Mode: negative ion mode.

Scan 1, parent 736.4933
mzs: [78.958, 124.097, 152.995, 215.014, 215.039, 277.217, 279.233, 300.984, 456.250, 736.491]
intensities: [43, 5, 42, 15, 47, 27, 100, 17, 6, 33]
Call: Ion formula probably C41H71NO8P-. A better scan would help confirm this. Elutes at 493 s. Collision energy 40.

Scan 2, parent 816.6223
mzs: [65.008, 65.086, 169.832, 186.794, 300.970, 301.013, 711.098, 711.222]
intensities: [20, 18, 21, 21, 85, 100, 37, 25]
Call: Ion formula probably C45H86NO11-. Another ion of the same compound would help confirm this. Elutes at 495 s. Collision energy 40.

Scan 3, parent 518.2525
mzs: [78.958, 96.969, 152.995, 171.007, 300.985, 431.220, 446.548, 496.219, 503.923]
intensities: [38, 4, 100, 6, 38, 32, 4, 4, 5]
label: ["O3P-", "H2O4P-", "C3H6O5P-", null, null, null, null, null, null]
Call: Composition C24H41NO9P-; not identified further. Class: Glycerophospholipids. A better scan would help confirm this. Elutes at 493 s. Collision energy 40.

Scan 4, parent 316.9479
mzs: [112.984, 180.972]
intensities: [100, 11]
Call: Likely salt cluster ion: C5HO6F6Na2-. Elutes at 494 s. Collision energy 40.

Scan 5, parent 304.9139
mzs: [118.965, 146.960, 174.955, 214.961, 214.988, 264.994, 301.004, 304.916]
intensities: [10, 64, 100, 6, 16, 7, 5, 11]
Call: Likely inorganic or metal-containing ion. Elutes at 494 s. Collision energy 40.

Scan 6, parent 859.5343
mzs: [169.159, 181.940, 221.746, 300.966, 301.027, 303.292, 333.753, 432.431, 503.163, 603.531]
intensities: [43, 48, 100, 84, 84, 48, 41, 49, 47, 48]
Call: Ion formula probably C45H80O13P-. A better scan would help confirm this. Some main peaks are unassigned, so the spectrum may be mixed. Elutes at 495 s. Collision energy 40.

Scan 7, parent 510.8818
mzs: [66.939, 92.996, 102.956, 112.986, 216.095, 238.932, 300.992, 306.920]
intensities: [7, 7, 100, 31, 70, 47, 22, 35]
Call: Likely inorganic or metal-containing ion. Elutes at 494 s. Collision energy 40.

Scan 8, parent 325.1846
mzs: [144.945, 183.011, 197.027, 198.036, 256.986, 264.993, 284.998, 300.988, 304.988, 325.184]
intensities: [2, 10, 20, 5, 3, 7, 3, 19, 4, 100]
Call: Ion C18H29O3S-, likely [M-H]- of C18H30O3S; structure open. Elutes at 493 s. Collision energy 40.

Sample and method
Organism: Triticum aestivum
MS platform: Thermo Q Exactive HF-X Orbitrap
Method: negative polarity, C18
Extract: 80% methanol
Material: grain
Strain: Zhoumai 22
Sample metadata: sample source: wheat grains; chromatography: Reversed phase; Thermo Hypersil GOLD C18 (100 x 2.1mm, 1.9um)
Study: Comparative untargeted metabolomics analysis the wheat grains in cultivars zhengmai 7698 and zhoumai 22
